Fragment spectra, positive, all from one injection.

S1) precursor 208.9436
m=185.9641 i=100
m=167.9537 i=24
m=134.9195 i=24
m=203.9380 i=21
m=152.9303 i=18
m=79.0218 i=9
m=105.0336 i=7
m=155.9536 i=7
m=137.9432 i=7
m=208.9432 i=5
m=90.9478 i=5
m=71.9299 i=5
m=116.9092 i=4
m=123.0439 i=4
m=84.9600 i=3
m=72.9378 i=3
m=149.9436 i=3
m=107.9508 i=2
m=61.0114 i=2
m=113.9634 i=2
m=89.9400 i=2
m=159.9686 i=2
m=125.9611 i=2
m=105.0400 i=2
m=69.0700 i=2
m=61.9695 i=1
Reads as inorganic or metal-containing ion. Estimated probability 0.80. Retention 9.0 min.

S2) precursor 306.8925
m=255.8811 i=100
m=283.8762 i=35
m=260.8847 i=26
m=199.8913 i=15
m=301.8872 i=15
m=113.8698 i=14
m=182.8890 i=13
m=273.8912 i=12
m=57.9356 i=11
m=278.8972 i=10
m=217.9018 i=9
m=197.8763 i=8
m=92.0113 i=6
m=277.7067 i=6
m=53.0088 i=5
Reads as inorganic or metal-containing ion. Estimated probability 0.80. Retention 8.5 min.

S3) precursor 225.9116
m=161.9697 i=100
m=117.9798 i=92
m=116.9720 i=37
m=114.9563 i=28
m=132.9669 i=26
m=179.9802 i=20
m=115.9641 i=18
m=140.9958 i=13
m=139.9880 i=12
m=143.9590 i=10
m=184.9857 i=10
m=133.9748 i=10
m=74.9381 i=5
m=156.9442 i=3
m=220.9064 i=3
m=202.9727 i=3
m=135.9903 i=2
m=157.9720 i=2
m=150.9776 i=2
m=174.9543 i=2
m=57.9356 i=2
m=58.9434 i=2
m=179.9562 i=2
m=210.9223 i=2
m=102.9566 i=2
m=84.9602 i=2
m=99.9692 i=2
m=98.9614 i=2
Reads as inorganic or metal-containing ion. Estimated probability 0.80. Retention 8.5 min.

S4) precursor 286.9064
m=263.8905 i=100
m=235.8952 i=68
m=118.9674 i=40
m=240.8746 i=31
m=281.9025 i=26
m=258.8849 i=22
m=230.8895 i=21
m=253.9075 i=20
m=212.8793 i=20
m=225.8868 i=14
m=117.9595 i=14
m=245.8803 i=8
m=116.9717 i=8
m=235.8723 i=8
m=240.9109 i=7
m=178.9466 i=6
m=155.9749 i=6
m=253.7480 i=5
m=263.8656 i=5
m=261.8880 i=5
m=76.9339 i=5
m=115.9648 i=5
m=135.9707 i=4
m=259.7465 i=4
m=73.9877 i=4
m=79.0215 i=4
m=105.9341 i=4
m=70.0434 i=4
Reads as inorganic or metal-containing ion. Estimated probability 0.80. Retention 8.5 min.

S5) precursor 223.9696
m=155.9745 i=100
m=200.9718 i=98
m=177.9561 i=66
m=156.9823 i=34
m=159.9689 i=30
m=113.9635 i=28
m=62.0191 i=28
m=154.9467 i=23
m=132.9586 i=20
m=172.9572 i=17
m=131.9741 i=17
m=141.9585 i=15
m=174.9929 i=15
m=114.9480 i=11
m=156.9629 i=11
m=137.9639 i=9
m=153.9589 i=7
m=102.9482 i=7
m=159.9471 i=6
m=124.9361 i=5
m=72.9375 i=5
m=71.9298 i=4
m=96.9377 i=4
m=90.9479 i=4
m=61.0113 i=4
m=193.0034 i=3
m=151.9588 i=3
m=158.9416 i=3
Reads as inorganic or metal-containing ion. Estimated probability 0.80. Retention 8.5 min.

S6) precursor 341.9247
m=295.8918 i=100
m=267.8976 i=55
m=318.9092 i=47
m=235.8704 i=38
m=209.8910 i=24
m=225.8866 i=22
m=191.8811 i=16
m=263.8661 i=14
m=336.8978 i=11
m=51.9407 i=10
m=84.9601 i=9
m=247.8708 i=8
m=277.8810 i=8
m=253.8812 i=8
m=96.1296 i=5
Reads as inorganic or metal-containing ion. Estimated probability 0.80. Retention 8.5 min.

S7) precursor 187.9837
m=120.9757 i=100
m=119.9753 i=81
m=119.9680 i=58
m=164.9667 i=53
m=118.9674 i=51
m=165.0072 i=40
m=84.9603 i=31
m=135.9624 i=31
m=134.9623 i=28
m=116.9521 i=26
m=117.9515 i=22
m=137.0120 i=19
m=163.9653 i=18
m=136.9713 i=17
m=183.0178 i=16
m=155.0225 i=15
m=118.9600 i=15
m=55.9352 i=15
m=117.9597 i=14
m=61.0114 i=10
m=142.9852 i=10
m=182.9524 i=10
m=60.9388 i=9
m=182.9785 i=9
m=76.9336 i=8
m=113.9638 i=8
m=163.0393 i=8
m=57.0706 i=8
Reads as inorganic or metal-containing ion. Estimated probability 0.80. Retention 8.5 min.

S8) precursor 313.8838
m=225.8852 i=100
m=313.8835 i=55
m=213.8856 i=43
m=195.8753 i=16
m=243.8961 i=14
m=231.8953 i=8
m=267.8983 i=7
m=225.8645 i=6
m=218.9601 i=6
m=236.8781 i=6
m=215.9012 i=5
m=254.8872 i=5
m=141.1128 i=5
Reads as inorganic or metal-containing ion. Estimated probability 0.80. Retention 8.8 min.

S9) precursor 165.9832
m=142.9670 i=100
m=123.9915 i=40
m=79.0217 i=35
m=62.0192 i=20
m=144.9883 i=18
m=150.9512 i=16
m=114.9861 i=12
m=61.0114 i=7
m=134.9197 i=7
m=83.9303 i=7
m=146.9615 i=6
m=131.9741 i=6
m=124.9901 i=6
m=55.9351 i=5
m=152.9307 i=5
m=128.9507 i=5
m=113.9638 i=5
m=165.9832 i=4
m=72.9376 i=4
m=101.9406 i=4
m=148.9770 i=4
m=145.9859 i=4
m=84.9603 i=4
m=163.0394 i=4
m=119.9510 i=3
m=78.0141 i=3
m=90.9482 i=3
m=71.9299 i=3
Reads as inorganic or metal-containing ion. Estimated probability 0.80. Retention 8.6 min.

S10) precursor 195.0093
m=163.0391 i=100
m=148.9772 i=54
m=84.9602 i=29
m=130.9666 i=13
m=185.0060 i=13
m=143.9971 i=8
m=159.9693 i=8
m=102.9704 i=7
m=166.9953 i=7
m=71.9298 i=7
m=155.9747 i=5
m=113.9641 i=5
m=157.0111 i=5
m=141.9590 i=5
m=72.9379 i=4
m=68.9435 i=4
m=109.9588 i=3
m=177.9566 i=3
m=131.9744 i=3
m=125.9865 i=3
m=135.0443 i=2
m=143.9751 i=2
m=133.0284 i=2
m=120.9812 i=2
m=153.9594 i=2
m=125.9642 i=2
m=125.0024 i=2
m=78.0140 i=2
Probably not a sample metabolite as such: calcium adduct ion, CaC9H8ONa+. Estimated probability 0.70. Retention 8.5 min.

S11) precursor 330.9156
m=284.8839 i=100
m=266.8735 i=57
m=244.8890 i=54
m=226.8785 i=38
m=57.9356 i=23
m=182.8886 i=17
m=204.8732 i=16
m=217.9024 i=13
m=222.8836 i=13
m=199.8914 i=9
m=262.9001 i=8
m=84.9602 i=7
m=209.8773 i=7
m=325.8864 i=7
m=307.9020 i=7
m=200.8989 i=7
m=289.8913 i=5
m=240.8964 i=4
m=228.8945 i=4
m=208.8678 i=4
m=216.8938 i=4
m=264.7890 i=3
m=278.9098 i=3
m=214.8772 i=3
Reads as inorganic or metal-containing ion. Estimated probability 0.80. Retention 8.5 min.

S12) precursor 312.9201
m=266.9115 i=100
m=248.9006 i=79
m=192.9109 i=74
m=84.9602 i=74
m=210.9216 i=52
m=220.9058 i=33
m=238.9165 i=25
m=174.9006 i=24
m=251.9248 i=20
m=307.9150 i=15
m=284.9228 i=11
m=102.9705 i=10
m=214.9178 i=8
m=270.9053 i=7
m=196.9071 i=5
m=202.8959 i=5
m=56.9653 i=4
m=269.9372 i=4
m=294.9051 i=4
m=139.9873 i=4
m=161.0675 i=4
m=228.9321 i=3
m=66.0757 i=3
Reads as inorganic or metal-containing ion. Estimated probability 0.80. Retention 8.5 min.

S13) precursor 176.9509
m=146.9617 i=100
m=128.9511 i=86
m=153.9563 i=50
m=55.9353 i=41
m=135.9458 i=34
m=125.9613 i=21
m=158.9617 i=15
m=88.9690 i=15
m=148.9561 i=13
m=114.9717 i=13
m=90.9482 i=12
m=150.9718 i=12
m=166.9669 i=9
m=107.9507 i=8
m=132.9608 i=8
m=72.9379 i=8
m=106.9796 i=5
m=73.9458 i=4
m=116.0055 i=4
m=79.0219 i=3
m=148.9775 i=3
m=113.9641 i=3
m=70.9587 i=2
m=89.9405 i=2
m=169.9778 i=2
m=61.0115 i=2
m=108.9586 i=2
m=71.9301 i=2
Reads as inorganic or metal-containing ion. Estimated probability 0.80. Retention 8.8 min.

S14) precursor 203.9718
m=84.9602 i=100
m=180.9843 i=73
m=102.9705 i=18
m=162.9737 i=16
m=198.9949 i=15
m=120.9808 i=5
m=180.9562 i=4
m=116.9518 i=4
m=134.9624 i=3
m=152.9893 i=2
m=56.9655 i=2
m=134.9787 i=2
Reads as inorganic or metal-containing ion. Estimated probability 0.80. Retention 8.5 min.

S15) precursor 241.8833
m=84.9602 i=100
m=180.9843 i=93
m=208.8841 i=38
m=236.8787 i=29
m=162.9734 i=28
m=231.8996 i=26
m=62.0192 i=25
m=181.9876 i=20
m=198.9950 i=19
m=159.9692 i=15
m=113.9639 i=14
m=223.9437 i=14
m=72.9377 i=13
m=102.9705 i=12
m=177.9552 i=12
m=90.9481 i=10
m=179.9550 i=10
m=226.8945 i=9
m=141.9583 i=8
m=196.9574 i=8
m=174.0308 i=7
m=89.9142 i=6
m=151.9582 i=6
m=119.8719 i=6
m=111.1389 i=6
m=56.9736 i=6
Reads as inorganic or metal-containing ion. Estimated probability 0.80. Retention 8.6 min.

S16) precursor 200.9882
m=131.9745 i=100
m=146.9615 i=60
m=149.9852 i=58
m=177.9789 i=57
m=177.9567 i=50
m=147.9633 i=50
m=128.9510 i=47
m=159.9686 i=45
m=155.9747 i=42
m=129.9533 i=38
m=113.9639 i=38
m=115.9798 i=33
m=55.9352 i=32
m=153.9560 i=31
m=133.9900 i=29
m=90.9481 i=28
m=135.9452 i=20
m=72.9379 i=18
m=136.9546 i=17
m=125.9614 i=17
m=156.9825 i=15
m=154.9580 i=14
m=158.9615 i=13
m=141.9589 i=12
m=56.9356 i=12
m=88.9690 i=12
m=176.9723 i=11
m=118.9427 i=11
Reads as inorganic or metal-containing ion. Estimated probability 0.80. Retention 8.7 min.

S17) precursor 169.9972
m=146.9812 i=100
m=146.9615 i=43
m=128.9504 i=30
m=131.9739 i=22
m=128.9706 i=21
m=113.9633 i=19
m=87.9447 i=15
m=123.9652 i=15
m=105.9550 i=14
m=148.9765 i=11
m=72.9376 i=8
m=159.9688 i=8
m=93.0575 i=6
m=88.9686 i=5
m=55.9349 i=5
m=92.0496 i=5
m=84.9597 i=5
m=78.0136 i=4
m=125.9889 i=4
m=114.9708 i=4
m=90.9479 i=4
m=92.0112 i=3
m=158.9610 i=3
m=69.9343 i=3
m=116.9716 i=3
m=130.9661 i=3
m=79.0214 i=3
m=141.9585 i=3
Reads as inorganic or metal-containing ion. Estimated probability 0.80. Retention 8.6 min.

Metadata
MS platform: LTQ Orbitrap
Preparation in this study: Purified compounds analysed on an LTQ Orbitrap in positive mode.
This injection: material: purified plant natural compounds; method: LTQ Orbitrap, positive mode; run type: standard
Study: MSMS-Chooser-[PF077-STDS-01]
Tags: Natural Products, Plant isolated compounds
